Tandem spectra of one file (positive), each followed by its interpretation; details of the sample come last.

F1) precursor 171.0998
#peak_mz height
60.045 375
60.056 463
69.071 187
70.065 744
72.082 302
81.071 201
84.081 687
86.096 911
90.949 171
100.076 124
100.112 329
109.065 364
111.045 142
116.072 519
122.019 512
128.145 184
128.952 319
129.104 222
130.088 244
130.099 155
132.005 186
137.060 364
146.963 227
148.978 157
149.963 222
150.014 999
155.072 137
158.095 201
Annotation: By mass alone: 111.045 C6H7O2+, 100.076 C5H10NO+. tR 56 s.

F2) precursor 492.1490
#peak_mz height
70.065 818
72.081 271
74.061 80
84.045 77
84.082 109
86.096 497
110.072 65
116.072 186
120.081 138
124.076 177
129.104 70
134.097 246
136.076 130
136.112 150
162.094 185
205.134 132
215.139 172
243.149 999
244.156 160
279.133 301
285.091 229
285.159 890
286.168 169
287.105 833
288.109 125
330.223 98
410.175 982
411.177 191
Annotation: By mass alone: 136.112 C9H14N+, 136.076 C8H10NO+, 134.097 C9H12N+, 124.076 C7H10NO+, 120.081 C8H10N+, 86.096 C5H12N+, 84.082 C5H10N+, 84.045 C4H6NO+, 74.061 C3H8NO+, 72.081 C4H10N+, 70.065 C4H8N+. tR 133 s.

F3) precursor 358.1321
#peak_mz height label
69.070 19
70.065 28
72.081 23
81.070 23
86.096 578 C5H12N+
87.100 32
95.085 20
105.070 15
109.065 28
116.071 27
120.081 17
126.022 95 C2H8NO3S+
137.060 999 C8H9O2+
138.063 93
145.101 18
148.004 16
148.051 19
193.013 18
199.181 240
200.184 27
214.053 15
227.175 85
233.117 79 C14H17O3+ loss of C2H7NO3S
234.079 76 C9H16NO4S+ loss of C7H8O2
241.194 16
245.186 28
269.189 45
287.200 27
Annotation: Ion formula probably C16H24NO6S+. Estimated probability 0.51. tR 158 s.

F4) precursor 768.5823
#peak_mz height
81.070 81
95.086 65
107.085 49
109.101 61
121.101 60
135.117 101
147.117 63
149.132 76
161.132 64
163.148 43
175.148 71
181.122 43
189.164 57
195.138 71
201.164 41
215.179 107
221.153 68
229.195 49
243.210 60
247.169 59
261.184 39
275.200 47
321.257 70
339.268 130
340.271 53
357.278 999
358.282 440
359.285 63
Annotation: [M+H]+ of C48H78O7; a weak lead is CC(CCC(=O)OC1CCC2(C)C(CCC3C2CC(O)C2(C)C(C(C)CCC(=O)O)CCC32)C1)C1CCC2C3CCC4CC(O)CCC4(C)C3CC(O)C12C or something close to it. Likely class: Steroids and steroid derivatives. What was isolated is the M+1 isotope of that ion. Estimated probability 0.50. tR 301 s.

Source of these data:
Species: Mus musculus
Mass spectrometer: Q-Exactive
Preparation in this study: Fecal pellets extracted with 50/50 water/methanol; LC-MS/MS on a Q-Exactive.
Sample: extract: 50/50 water/methanol; setting: In chamber; time: collection 6; medium: high-fat diet; genotype: LDLR knockout; treatment: intermittent hypoxia (IHH); dose: 6 weeks; material: feces; latitude and longitude as deposited: 32.84 N, 117.26 W; cage: 6
Dataset: Mouse Fecal Metabolites
